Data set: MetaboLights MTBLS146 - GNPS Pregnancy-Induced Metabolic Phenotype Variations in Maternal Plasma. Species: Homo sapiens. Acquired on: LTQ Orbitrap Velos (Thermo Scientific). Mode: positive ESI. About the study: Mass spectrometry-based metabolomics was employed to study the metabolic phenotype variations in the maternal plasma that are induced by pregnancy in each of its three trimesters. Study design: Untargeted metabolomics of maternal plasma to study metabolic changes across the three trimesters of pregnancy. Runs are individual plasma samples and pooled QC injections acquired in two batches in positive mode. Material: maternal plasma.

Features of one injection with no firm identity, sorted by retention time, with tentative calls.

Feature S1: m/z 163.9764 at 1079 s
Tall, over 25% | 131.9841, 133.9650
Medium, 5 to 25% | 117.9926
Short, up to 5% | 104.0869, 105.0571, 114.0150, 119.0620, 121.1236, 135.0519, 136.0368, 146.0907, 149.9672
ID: Reads as nickel adduct ion (NiC7H6O+). This scan alone may not settle the call.

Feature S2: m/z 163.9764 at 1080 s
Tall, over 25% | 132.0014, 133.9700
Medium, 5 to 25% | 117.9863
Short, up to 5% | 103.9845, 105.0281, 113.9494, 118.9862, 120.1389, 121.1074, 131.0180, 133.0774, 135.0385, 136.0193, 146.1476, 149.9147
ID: Likely inorganic or metal-containing ion. This scan alone may not settle the call.

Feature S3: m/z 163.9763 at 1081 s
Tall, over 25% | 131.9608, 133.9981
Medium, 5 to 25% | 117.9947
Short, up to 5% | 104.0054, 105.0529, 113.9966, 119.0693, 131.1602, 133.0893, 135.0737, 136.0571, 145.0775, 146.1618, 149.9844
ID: Likely inorganic or metal-containing ion. This scan alone may not settle the call.

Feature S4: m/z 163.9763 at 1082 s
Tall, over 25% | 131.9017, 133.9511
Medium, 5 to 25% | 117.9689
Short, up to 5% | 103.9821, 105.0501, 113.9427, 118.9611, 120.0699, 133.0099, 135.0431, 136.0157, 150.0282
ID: Likely inorganic or metal-containing ion. This scan alone may not settle the call.

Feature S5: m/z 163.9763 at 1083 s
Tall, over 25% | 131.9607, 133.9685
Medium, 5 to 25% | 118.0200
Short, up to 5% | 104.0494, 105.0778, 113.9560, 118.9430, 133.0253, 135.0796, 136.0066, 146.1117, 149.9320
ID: Likely inorganic or metal-containing ion. This scan alone may not settle the call.

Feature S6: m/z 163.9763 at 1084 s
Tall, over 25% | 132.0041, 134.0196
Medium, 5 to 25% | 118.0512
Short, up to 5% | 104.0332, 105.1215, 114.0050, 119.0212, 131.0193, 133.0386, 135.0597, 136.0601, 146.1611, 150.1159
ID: Likely inorganic or metal-containing ion. This scan alone may not settle the call.

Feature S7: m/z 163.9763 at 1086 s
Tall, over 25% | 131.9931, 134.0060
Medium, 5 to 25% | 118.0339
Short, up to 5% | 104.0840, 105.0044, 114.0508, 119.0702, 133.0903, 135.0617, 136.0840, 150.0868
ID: Likely inorganic or metal-containing ion. This scan alone may not settle the call.

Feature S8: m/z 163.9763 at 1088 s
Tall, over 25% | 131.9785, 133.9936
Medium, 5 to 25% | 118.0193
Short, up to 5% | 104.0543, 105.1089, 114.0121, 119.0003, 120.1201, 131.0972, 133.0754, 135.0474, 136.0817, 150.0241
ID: Likely inorganic or metal-containing ion. This scan alone may not settle the call.

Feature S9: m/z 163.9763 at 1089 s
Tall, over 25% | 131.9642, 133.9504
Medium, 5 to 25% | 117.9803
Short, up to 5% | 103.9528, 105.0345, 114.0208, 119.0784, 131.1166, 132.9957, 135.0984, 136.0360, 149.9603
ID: Reads as iron adduct ion (FeC3H8O4+). This scan alone may not settle the call.

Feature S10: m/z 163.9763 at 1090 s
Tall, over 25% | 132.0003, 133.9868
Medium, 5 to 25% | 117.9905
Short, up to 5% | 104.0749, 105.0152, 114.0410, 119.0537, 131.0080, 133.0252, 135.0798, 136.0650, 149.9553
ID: Likely inorganic or metal-containing ion. This scan alone may not settle the call.

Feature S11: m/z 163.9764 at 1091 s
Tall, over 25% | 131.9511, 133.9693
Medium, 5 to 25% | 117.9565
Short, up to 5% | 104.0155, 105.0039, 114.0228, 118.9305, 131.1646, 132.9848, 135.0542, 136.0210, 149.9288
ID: Likely inorganic or metal-containing ion. This scan alone may not settle the call.

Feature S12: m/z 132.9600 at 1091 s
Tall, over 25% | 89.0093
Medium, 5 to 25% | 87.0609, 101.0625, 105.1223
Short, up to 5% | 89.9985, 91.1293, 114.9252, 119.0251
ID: Likely inorganic or metal-containing ion. This scan alone may not settle the call.

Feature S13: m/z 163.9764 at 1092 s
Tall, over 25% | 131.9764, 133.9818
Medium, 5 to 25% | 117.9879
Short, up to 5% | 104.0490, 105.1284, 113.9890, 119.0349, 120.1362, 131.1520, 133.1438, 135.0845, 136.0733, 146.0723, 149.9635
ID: Likely inorganic or metal-containing ion. This scan alone may not settle the call.

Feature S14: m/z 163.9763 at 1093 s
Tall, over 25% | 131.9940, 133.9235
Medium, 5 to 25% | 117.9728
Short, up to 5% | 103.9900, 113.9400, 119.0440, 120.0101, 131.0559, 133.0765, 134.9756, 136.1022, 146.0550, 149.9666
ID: Likely inorganic or metal-containing ion. This scan alone may not settle the call.

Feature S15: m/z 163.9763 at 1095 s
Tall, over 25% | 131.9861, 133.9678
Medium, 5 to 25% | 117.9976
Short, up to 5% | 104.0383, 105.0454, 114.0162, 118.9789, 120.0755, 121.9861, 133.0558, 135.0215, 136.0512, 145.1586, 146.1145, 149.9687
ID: Reads as nickel adduct ion (NiC7H6O+). This scan alone may not settle the call.
